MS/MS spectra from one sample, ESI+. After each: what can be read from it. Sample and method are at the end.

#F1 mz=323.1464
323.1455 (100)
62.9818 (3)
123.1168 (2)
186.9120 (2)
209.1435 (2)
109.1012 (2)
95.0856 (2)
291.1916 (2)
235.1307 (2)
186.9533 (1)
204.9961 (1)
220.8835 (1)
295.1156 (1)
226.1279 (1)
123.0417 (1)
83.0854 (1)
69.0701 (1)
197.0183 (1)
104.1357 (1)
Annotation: Best ion formula, uncertain: C15H24NaO6+. The call may need more than this one scan. Retention time: 1219 s.

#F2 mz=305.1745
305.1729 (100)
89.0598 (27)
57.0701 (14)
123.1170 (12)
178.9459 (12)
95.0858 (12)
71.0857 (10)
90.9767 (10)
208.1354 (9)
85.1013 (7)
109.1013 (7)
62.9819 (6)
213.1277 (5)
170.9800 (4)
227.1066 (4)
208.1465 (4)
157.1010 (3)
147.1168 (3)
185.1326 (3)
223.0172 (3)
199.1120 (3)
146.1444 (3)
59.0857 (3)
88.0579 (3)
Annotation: Best ion formula, uncertain: C18H25O4+. Retention time: 1220 s.
Assigned peaks: m/z 305.1729 precursor; m/z 227.1066 C15H15O2+ (C3H10O2 lost); m/z 213.1277 C15H17O+ (C3H8O3 lost); m/z 208.1465 C13H20O2+•; m/z 199.1120 C14H15O+; m/z 185.1326 C14H17+; m/z 157.1010 C12H13+; m/z 147.1168 C11H15+; m/z 123.1170 C9H15+; m/z 109.1013 C8H13+; m/z 95.0858 C7H11+; m/z 85.1013 C6H13+; m/z 71.0857 C5H11+; m/z 59.0857 C4H11+; m/z 57.0701 C4H9+

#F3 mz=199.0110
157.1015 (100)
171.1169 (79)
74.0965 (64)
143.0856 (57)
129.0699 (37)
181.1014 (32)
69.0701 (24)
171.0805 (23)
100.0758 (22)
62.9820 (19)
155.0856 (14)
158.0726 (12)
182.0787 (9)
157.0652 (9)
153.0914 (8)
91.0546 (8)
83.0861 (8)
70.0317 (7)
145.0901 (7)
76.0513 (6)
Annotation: Likely nickel adduct ion: NiC4H13O5+. This scan alone may not settle the call. Retention time: 1219 s.

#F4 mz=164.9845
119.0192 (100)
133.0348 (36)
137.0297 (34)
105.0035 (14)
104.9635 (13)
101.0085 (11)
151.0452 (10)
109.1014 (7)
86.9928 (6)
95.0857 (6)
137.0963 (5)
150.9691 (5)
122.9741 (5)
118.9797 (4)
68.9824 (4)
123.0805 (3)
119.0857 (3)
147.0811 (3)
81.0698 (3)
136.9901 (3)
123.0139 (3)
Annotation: Mass differences fit C2H4O2 to 104.9635. Retention time: 1208 s.

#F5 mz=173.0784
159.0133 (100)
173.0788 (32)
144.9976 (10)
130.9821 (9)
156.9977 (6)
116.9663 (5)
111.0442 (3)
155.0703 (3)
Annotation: Best ion formula, uncertain: C6H14NaO4+. Another ion of the same compound would help confirm this. Some main peaks are unassigned, so the spectrum may be mixed. Retention time: 1209 s.

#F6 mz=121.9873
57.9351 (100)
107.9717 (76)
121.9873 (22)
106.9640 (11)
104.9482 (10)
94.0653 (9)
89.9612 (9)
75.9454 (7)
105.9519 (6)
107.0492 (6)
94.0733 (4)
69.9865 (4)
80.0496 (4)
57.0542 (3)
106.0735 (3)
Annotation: Likely inorganic or metal-containing ion. Retention time: 1203 s.

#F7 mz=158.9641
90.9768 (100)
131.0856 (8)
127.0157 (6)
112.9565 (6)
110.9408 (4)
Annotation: Likely inorganic or metal-containing ion. Retention time: 1218 s.

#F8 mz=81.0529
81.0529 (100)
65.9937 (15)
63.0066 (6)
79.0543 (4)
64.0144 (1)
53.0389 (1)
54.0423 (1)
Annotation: Best ion formula, uncertain: C5H6N+. What was isolated is the M+1 isotope of that ion. Retention time: 1204 s.

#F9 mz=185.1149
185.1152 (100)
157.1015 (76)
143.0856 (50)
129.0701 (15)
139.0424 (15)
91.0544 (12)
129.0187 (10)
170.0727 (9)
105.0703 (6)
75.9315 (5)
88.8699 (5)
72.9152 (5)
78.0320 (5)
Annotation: Not annotated. Retention time: 1214 s.

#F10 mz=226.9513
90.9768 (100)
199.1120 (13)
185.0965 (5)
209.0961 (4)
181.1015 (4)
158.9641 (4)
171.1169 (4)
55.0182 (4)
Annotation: Likely salt cluster ion: C3HO4F3Na3+. Retention time: 1222 s.

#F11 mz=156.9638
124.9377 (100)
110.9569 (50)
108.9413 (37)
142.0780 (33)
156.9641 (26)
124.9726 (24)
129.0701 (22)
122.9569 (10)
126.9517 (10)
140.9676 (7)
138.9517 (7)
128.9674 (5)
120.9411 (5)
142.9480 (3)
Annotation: Likely inorganic or metal-containing ion. Retention time: 1219 s.

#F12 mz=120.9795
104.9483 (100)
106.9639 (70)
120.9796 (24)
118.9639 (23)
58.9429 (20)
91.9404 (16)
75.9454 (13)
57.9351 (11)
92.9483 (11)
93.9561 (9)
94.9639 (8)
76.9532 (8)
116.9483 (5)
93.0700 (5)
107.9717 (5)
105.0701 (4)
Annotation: Likely inorganic or metal-containing ion. Retention time: 1207 s.

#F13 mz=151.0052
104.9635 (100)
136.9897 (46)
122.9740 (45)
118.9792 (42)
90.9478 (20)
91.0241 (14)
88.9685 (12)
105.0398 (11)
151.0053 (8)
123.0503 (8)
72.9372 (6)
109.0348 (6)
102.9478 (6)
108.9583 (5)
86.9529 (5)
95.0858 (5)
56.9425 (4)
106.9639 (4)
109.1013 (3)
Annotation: Likely iron adduct ion: FeC3H11O3+. Retention time: 1223 s.

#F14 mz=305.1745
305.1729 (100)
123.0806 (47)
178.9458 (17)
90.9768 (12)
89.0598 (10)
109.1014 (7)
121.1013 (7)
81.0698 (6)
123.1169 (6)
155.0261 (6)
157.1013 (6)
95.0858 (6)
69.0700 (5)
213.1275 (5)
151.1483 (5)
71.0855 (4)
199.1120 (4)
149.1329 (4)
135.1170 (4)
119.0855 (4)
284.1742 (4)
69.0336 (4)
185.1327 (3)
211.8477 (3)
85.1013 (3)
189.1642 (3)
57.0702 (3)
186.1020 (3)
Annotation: Best ion formula, uncertain: C18H25O4+. Retention time: 1209 s.
Assigned peaks: m/z 305.1729 precursor; m/z 213.1275 C15H17O+ (C3H8O3 lost); m/z 199.1120 C14H15O+; m/z 189.1642 C14H21+; m/z 185.1327 C14H17+; m/z 157.1013 C12H13+; m/z 151.1483 C11H19+; m/z 149.1329 C11H17+; m/z 135.1170 C10H15+; m/z 123.1169 C9H15+; m/z 123.0806 C8H11O+; m/z 121.1013 C9H13+; m/z 119.0855 C9H11+; m/z 109.1014 C8H13+; m/z 95.0858 C7H11+; m/z 85.1013 C6H13+; m/z 81.0698 C6H9+; m/z 71.0855 C5H11+; m/z 69.0700 C5H9+; m/z 69.0336 C4H5O+; m/z 57.0702 C4H9+

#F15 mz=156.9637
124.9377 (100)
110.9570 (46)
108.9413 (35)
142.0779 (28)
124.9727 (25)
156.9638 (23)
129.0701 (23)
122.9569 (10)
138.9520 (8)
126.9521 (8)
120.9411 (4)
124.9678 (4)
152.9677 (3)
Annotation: Likely inorganic or metal-containing ion. Retention time: 1208 s.

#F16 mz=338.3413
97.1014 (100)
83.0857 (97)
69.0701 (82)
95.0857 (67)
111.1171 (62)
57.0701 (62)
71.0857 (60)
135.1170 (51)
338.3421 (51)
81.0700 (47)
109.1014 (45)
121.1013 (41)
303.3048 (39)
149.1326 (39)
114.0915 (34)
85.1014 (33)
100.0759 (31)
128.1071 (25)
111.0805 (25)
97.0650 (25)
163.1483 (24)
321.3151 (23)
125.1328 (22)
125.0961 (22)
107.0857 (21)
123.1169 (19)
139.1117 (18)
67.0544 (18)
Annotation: Ion C22H44NO+, likely [M+H]+ of C22H43NO; structure open. Class: Fatty Acyls. Retention time: 1218 s.
Assigned peaks: m/z 338.3421 precursor; m/z 321.3151 C22H41O+ (NH3 lost); m/z 303.3048 C22H39+ (H2O + NH3 lost); m/z 163.1483 C12H19+; m/z 149.1326 C11H17+; m/z 139.1117 C9H15O+; m/z 135.1170 C10H15+; m/z 128.1071 C7H14NO+; m/z 125.1328 C9H17+; m/z 125.0961 C8H13O+; m/z 123.1169 C9H15+; m/z 121.1013 C9H13+; m/z 114.0915 C6H12NO+; m/z 111.1171 C8H15+; m/z 111.0805 C7H11O+; m/z 109.1014 C8H13+; m/z 107.0857 C8H11+; m/z 100.0759 C5H10NO+; m/z 97.1014 C7H13+; m/z 97.0650 C6H9O+; m/z 95.0857 C7H11+; m/z 85.1014 C6H13+; m/z 83.0857 C6H11+; m/z 81.0700 C6H9+; m/z 71.0857 C5H11+; m/z 69.0701 C5H9+; m/z 67.0544 C5H7+; m/z 57.0701 C4H9+

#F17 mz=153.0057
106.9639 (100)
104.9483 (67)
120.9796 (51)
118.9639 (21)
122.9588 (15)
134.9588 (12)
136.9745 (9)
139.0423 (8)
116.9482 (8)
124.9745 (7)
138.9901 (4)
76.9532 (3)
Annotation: Likely inorganic or metal-containing ion. Retention time: 1201 s.

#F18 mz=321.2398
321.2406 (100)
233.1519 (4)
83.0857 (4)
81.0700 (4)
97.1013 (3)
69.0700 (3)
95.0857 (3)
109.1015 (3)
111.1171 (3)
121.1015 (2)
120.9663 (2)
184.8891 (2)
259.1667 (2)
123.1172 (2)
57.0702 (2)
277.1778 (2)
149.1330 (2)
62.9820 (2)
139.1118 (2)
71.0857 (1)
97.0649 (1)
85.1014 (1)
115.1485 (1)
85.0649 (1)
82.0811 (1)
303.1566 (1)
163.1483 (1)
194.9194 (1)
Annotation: Best ion formula, uncertain: C18H34NaO3+. The call may need more than this one scan. Retention time: 1208 s.
Assigned peaks: m/z 321.2406 precursor; m/z 277.1778 C15H26NaO3+ (C3H8 lost); m/z 233.1519 C13H22NaO2+ (C5H12O lost); m/z 163.1483 C12H19+; m/z 149.1330 C11H17+; m/z 139.1118 C9H15O+; m/z 123.1172 C9H15+; m/z 121.1015 C9H13+; m/z 115.1485 C8H19+; m/z 111.1171 C8H15+; m/z 109.1015 C8H13+; m/z 97.1013 C7H13+; m/z 97.0649 C6H9O+; m/z 95.0857 C7H11+; m/z 85.1014 C6H13+; m/z 85.0649 C5H9O+; m/z 83.0857 C6H11+; m/z 81.0700 C6H9+; m/z 71.0857 C5H11+; m/z 69.0700 C5H9+; m/z 57.0702 C4H9+

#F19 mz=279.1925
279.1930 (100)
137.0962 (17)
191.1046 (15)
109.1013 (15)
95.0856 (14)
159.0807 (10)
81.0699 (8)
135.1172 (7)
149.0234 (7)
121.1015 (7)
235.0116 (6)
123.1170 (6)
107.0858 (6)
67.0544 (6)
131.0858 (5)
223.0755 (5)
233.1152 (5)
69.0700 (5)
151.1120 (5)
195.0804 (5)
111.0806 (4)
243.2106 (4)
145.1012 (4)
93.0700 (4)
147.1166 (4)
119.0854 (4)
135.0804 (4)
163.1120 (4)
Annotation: Small ions: 123.1170 C9H15+, 111.0806 C7H11O+, 109.1013 C8H13+, 95.0856 C7H11+, 81.0699 C6H9+, 69.0700 C5H9+, 67.0544 C5H7+. Retention time: 1204 s.

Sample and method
MS platform: Q Exactive HF
Sample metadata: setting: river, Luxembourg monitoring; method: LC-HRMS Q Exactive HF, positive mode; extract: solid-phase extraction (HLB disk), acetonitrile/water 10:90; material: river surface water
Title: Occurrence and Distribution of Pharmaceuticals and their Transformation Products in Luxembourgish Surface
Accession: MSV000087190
